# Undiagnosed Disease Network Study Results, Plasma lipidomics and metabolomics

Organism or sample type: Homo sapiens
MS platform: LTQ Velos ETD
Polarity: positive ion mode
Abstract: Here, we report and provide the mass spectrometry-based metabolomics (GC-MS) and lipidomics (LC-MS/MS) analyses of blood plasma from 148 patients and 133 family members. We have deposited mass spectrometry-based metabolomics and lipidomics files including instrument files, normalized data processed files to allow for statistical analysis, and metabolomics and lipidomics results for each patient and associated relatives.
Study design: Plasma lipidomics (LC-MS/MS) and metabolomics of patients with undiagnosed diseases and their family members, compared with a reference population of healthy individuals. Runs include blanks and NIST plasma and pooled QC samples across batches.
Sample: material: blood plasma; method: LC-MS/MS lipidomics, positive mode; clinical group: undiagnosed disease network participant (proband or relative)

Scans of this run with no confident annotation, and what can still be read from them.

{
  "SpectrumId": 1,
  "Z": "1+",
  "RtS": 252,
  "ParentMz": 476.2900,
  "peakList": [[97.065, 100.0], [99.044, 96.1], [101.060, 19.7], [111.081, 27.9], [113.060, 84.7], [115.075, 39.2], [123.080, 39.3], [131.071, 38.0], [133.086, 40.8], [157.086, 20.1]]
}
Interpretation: Fragments with one fitting formula: 157.086 C8H13O3+, 133.086 C6H13O3+, 131.071 C6H11O3+, 123.080 C8H11O+, 113.060 C6H9O2+, 111.081 C7H11O+, 101.060 C5H9O2+, 99.044 C5H7O2+. Commonly read as 133.086 (polyethylene glycol unit), though other structures fit. Tentative formulas, best first: C29H38N3O3+ (score 0.37, explains 93%). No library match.

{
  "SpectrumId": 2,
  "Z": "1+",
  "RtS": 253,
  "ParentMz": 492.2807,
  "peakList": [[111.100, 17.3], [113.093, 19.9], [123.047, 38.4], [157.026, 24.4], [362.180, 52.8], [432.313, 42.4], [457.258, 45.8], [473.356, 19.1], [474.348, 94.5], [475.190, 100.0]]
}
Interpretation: Ion formula probably C23H42NO10+. This scan alone may not settle the call.

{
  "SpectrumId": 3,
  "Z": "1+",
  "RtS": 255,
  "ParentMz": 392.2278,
  "peakList": [[97.065, 80.5, "C6H9O+"], [99.044, 100.0, "C5H7O2+"], [101.060, 44.6, "C5H9O2+"], [111.080, 34.5, "C7H11O+"], [113.059, 68.5, "C6H9O2+"], [115.075, 64.2, "C6H11O2+"], [123.081, 52.4, "C8H11O+"], [131.071, 35.5], [149.023, 39.0, "C8H5O3+"], [374.265, 32.5]]
}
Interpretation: Ion formula probably C18H34NO8+. (p = 0.64)

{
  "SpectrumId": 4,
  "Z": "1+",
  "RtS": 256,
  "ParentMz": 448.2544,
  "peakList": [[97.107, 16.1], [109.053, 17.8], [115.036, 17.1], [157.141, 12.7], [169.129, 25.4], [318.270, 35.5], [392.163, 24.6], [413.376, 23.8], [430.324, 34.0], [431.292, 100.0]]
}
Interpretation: Formula: undetermined. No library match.

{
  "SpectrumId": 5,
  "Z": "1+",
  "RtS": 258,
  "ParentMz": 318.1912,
  "peakList": [[97.065, 37.7, "C6H9O+"], [99.044, 100.0, "C5H7O2+"], [101.060, 13.4, "C5H9O2+"], [113.060, 9.6, "C6H9O2+"], [115.075, 35.9, "C6H11O2+"], [123.081, 8.3, "C8H11O+"], [137.096, 6.1, "C9H13O+"], [141.091, 7.5, "C8H13O2+"], [157.086, 32.5, "C8H13O3+"], [318.189, 7.7, "precursor"]]
}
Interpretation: Ion C15H28NO6+, likely [M+NH4]+ of C15H24O6; structure open. (p = 0.87).
Chance of each structure for C15H24O6 [M+NH4]+: CC=COC1C(C2COC(C)(C)O2)OC2OC(C)(C)OC21 (0.11); something else (0.89)

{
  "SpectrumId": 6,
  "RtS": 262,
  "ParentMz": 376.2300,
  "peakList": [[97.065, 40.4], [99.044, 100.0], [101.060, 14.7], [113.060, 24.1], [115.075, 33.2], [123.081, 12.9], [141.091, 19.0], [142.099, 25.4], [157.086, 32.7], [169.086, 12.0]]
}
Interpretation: Tentative formulas, best first: C16H35NNaO7+ (score 0.82, explains 89%). The first would be C16H35NO7 as [M+Na]+. Under C16H35NNaO7+: fragments: 169.086 C9H13O3+, 157.086 C8H13O3+, 141.091 C8H13O2+, 123.081 C8H11O+, 115.075 C6H11O2+, 113.060 C6H9O2+, 101.060 C5H9O2+, 99.044 C5H7O2+, 97.065 C6H9O+. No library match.

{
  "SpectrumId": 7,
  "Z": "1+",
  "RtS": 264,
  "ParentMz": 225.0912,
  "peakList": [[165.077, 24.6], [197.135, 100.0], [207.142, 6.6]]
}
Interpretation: Composition C15H13O2+; not identified further. This scan alone may not settle the call.

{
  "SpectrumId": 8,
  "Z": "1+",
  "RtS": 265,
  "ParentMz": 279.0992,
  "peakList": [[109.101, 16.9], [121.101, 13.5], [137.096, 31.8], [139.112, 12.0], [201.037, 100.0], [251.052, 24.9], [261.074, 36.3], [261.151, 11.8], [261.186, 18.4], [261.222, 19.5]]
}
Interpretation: Fragments with one fitting formula: 139.112 C9H15O+, 137.096 C9H13O+, 121.101 C9H13+, 109.101 C8H13+. Formula: undetermined. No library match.
